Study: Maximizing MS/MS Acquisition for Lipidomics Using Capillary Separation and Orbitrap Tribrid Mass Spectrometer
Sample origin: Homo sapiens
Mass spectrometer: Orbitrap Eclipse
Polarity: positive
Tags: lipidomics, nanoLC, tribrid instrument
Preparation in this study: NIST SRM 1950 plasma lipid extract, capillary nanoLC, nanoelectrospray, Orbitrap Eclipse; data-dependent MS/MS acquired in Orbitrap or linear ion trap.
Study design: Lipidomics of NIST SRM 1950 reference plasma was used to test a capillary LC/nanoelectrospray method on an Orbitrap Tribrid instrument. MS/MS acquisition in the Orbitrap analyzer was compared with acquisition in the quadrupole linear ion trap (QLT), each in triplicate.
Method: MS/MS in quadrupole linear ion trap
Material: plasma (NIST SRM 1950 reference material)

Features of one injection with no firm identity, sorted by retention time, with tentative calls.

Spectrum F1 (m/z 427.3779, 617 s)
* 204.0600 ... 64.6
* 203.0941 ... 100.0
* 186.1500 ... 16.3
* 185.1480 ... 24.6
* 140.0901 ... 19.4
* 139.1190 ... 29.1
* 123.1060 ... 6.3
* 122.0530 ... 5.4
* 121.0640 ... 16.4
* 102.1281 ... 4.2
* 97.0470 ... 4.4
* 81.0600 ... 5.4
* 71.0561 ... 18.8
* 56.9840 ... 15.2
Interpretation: Best ion formula, uncertain: C26H51O4+. A better scan would help confirm this. Some main peaks are unassigned, so the spectrum may be mixed.

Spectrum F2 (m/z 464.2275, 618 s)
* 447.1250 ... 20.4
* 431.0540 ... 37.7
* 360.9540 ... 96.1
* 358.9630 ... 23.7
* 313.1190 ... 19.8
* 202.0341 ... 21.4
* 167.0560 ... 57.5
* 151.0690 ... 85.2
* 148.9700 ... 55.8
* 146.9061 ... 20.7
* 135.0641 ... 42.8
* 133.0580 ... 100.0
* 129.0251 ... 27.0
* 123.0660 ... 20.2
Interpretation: Ion formula C24H34NO8+; adduct and structure open. A better scan would help confirm this. Some main peaks are unassigned, so the spectrum may be mixed.

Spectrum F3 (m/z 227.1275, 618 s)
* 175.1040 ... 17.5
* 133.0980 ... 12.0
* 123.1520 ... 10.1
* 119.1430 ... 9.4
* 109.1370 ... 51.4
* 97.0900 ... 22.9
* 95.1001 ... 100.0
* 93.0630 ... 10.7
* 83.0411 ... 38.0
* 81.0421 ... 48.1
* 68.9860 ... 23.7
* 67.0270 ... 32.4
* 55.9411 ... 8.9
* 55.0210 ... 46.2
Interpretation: Ion formula C12H19O4+; adduct and structure open. A better scan would help confirm this. Some main peaks are unassigned, so the spectrum may be mixed.

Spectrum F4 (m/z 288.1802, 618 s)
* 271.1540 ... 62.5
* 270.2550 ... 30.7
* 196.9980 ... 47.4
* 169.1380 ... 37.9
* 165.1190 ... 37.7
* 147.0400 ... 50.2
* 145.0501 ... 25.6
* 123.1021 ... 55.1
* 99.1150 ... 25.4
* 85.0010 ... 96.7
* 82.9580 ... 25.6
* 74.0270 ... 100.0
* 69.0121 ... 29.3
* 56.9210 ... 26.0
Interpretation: Neutral losses: NH3 to 271.1540.

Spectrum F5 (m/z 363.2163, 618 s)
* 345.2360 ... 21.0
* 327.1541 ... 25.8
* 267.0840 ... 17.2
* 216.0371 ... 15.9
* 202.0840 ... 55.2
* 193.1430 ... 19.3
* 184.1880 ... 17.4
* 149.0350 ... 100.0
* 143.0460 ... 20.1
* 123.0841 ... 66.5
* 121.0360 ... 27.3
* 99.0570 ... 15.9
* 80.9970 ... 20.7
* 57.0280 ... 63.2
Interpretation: Best ion formula, uncertain: C21H31O5+. A better scan would help confirm this. Some main peaks are unassigned, so the spectrum may be mixed.

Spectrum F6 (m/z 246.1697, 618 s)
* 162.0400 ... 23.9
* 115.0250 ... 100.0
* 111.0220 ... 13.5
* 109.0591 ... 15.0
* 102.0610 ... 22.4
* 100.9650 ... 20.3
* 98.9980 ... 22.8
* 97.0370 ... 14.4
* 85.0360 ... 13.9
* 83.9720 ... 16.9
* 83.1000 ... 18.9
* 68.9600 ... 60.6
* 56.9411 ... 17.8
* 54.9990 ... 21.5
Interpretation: Best ion formula, uncertain: C12H24NO4+. A better scan would help confirm this.

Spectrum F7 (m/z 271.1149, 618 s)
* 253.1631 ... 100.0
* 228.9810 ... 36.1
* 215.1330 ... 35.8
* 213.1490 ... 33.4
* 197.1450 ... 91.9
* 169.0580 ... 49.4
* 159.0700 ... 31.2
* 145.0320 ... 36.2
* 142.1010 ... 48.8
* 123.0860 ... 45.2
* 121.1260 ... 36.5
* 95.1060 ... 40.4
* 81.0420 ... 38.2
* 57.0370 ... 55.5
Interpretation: No annotation.

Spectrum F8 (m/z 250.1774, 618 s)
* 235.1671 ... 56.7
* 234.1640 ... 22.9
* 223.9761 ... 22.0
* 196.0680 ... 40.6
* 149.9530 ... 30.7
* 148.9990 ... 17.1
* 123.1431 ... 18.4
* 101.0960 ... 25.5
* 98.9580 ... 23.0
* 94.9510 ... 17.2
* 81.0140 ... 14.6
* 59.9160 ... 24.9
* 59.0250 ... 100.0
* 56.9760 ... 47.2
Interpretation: Best ion formula, uncertain: C13H25NNaO2+. Another ion of the same compound would help confirm this. Some main peaks are unassigned, so the spectrum may be mixed.

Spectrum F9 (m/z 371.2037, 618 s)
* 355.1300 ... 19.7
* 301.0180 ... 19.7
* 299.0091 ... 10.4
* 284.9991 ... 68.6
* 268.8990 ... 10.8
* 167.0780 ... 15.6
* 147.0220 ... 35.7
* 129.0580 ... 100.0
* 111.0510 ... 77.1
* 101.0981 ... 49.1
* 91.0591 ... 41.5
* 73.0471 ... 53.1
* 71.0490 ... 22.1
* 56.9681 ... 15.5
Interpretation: Unassigned.

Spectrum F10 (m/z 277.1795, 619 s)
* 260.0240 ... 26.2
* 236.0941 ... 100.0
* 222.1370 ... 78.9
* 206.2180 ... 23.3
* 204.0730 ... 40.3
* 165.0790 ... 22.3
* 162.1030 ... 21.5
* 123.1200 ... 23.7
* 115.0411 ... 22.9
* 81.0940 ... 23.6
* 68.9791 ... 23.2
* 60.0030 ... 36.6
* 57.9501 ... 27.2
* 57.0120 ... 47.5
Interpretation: Best ion formula, uncertain: C17H25O3+. A better scan would help confirm this. Some main peaks are unassigned, so the spectrum may be mixed.

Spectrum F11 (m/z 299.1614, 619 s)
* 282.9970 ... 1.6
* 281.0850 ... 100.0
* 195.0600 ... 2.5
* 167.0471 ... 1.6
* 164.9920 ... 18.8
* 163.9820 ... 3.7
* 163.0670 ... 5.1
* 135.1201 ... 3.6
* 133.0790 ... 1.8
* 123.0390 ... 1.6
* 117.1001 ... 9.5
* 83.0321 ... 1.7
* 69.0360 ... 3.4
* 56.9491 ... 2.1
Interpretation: Best ion formula, uncertain: C17H24NaO3+. Another ion of the same compound would help confirm this. Some main peaks are unassigned, so the spectrum may be mixed.

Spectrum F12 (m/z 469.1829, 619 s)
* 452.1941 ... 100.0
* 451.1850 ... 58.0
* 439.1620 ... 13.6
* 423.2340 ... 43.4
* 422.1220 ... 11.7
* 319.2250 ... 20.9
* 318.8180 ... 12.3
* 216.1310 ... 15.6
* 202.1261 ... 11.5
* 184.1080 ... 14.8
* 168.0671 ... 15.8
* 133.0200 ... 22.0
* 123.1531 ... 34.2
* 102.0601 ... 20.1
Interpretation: Best ion formula, uncertain: C24H30NaO8+. Another ion of the same compound would help confirm this.

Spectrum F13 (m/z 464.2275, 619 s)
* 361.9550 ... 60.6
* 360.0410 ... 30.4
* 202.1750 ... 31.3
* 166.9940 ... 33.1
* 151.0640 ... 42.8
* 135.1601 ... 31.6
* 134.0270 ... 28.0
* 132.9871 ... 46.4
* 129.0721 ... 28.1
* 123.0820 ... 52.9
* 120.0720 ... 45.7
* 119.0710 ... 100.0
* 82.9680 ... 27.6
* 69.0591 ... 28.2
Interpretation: Ion formula C24H34NO8+; adduct and structure open. A better scan would help confirm this. Some main peaks are unassigned, so the spectrum may be mixed.

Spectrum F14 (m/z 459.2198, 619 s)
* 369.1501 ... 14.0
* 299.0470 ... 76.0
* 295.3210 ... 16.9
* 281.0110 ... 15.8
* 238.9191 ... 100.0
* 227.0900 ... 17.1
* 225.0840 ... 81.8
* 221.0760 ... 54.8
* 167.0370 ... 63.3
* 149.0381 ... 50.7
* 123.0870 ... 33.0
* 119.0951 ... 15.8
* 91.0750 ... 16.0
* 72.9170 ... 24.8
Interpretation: Reads as siloxane background ion. A better scan would help confirm this. (p = 0.84)

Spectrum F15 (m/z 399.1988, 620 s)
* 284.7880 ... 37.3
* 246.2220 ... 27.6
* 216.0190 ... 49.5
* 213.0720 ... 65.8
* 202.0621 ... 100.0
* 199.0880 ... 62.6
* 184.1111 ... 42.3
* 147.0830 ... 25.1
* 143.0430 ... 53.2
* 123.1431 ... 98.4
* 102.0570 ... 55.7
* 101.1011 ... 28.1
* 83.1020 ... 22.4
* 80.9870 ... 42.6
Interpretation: Best ion formula, uncertain: C18H32NaO8+. Some main peaks are unassigned, so the spectrum may be mixed.

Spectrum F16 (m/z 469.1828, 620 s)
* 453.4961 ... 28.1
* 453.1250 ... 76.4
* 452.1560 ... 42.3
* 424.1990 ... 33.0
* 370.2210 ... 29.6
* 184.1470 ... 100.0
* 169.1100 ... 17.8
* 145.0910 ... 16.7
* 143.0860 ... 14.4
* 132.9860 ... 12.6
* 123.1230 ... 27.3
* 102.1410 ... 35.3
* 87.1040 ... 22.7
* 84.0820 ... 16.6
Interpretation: Neutral losses: NH3 to 452.1560.

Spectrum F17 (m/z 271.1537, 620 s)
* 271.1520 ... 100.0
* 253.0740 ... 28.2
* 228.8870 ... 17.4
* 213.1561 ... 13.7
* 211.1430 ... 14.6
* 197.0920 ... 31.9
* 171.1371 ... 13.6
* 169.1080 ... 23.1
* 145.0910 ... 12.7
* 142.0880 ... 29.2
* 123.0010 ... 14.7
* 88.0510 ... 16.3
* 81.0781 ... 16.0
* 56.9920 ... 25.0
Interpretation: No confident match or formula.

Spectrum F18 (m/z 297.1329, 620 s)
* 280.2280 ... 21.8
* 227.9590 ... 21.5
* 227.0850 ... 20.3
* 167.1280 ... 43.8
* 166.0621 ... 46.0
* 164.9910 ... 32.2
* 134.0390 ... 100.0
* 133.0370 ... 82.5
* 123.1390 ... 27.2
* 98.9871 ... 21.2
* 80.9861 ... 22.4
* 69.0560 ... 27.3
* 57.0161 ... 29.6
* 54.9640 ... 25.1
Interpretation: No annotation.

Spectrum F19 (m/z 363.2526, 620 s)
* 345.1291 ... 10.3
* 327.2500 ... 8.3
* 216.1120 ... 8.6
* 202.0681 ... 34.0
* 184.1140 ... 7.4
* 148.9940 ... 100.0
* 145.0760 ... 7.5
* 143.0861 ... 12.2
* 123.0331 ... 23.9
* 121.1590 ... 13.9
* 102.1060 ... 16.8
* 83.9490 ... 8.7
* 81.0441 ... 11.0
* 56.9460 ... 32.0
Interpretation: Ion formula C22H35O4+; adduct and structure open. A better scan would help confirm this. Some main peaks are unassigned, so the spectrum may be mixed.

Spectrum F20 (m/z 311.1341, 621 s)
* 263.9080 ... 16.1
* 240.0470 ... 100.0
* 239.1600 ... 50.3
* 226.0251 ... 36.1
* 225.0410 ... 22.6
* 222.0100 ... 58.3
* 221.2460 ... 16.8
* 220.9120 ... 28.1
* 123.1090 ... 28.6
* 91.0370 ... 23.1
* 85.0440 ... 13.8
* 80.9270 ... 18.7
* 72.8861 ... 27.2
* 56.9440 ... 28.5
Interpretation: Reads as siloxane background ion. A better scan would help confirm this. (p = 0.93)

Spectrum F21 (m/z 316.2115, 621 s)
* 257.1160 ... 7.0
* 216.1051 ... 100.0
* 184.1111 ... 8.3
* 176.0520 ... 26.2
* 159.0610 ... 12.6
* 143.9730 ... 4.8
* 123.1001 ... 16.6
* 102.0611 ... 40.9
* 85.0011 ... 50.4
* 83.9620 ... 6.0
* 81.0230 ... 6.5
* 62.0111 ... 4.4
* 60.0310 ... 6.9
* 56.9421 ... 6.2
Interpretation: Ion formula C16H30NO5+; adduct and structure open. A better scan would help confirm this. Some main peaks are unassigned, so the spectrum may be mixed.

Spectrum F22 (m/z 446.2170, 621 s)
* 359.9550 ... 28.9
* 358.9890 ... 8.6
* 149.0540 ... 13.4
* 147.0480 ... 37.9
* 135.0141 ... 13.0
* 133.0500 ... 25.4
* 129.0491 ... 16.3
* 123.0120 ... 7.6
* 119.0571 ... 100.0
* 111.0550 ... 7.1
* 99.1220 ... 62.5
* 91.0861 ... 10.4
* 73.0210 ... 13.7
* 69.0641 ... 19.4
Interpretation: Best ion formula, uncertain: C24H32NO7+. A better scan would help confirm this. Some main peaks are unassigned, so the spectrum may be mixed.

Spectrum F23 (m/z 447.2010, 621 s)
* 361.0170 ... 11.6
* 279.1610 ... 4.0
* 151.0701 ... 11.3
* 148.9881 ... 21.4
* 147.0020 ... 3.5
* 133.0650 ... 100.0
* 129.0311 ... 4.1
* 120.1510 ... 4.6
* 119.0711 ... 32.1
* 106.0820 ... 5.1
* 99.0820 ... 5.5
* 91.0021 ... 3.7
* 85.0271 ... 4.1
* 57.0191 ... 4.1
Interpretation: Best ion formula, uncertain: C24H31O8+. (p = 0.57)

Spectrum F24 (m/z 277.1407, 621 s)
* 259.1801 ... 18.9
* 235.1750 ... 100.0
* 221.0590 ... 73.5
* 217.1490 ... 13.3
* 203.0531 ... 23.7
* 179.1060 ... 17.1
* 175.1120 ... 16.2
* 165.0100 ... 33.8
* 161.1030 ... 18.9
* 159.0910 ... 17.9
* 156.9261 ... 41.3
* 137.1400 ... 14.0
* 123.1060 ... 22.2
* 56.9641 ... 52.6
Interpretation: Unknown.

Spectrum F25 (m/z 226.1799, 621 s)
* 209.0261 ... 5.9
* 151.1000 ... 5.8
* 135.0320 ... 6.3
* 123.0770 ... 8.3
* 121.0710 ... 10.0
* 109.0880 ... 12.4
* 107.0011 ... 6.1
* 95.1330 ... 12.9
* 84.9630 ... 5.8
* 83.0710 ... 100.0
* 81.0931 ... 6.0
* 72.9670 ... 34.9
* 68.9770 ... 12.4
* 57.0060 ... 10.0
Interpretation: Best ion formula, uncertain: C13H24NO2+. A better scan would help confirm this. Some main peaks are unassigned, so the spectrum may be mixed.

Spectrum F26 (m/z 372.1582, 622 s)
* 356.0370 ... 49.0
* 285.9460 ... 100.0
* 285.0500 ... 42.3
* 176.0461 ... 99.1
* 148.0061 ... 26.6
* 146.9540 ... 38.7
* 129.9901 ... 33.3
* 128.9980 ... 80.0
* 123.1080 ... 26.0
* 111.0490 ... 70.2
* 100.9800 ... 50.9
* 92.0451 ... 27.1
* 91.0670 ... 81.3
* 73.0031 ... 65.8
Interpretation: Best ion formula, uncertain: C19H23ClN5O+. A better scan would help confirm this. Some main peaks are unassigned, so the spectrum may be mixed.

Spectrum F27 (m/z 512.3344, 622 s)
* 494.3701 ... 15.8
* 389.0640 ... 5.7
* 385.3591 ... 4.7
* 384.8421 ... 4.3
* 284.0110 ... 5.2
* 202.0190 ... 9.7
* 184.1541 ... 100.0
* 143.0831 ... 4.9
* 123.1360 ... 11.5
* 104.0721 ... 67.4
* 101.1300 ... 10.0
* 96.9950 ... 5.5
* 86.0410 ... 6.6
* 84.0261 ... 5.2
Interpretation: Best ion formula, uncertain: C24H51NO8P+. A better scan would help confirm this.

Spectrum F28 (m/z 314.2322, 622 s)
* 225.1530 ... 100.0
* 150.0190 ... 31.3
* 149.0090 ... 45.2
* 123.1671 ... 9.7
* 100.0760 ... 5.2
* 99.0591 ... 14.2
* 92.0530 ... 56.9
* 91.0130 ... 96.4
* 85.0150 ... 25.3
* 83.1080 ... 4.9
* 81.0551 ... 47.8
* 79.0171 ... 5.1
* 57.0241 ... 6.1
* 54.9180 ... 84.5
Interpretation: Unassigned.

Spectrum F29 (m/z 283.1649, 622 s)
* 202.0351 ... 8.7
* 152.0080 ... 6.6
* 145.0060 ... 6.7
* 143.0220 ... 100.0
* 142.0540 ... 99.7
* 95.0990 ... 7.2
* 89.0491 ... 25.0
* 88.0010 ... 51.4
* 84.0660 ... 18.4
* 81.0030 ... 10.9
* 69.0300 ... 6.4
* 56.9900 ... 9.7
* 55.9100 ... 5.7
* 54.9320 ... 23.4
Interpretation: Best ion formula, uncertain: C14H23N2O4+. A better scan would help confirm this. Some main peaks are unassigned, so the spectrum may be mixed.
